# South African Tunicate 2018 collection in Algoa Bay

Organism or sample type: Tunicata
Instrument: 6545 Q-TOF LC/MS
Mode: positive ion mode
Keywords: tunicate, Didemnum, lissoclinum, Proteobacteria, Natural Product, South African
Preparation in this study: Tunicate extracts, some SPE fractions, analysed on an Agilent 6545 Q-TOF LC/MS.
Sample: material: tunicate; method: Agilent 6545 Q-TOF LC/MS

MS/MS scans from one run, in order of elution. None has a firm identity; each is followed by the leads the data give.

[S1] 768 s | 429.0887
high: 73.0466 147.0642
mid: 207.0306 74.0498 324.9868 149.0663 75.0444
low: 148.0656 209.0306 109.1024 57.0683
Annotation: Likely siloxane background ion.

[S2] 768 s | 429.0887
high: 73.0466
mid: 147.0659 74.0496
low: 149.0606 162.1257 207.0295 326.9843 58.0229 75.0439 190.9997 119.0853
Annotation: Likely siloxane background ion.

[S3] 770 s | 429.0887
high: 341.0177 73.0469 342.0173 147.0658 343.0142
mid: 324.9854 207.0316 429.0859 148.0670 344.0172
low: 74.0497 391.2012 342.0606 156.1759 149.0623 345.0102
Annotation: Likely siloxane background ion.

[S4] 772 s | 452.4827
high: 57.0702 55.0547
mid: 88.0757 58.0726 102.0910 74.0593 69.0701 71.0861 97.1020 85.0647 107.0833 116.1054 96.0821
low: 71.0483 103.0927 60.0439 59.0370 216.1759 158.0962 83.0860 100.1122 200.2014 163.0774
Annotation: [M+H]+ of C30H61NO; a weak lead is triacontanamide, CCCCCCCCCCCCCCCCCCCCCCCCCCCCCC(N)=O or something close to it. Class: Fatty Acyls.
Peaks:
  102.0910 C5H12NO+
  88.0757 C4H10NO+
  85.0647 C5H9O+
  74.0593 C3H8NO+
  71.0861 C5H11+
  71.0483 C4H7O+
  69.0701 C5H9+
  60.0439 C2H6NO+
  57.0702 C4H9+
  55.0547 C4H7+
Ranked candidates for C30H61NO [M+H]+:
  triacontanamide, CCCCCCCCCCCCCCCCCCCCCCCCCCCCCC(N)=O 0.50
  something else 0.50

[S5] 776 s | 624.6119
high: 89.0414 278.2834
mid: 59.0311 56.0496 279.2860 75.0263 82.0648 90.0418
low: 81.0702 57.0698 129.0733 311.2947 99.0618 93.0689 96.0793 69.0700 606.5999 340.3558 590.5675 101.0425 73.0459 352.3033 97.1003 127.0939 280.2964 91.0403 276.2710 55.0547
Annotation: Low-mass fragments fit 82.0648 C5H8N+, 56.0496 C3H6N+.

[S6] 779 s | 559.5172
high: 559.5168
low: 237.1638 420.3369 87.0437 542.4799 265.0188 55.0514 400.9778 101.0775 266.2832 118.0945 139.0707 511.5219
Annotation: Ion formula C34H68N2NaO2+; adduct and structure open. Another ion of the same compound would help confirm this.

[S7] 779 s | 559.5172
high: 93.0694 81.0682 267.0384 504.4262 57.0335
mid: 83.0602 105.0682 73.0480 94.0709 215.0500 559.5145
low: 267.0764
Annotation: Tentative composition C34H68N2NaO2+. Another ion of the same compound would help confirm this.
Peaks:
  559.5145 C34H68N2NaO2+ precursor
  93.0694 C7H9+
  83.0602 C4H7N2+
  57.0335 C3H5O+

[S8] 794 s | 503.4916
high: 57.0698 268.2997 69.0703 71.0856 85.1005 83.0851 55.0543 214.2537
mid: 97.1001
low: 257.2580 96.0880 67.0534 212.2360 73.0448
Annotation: Tentative composition C31H64N2NaO+. Another ion of the same compound would help confirm this.
Peaks:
  268.2997 C18H38N+
  257.2580 C15H33N2O+
  97.1001 C7H13+
  85.1005 C6H13+
  83.0851 C6H11+
  71.0856 C5H11+
  69.0703 C5H9+
  57.0698 C4H9+
  55.0543 C4H7+
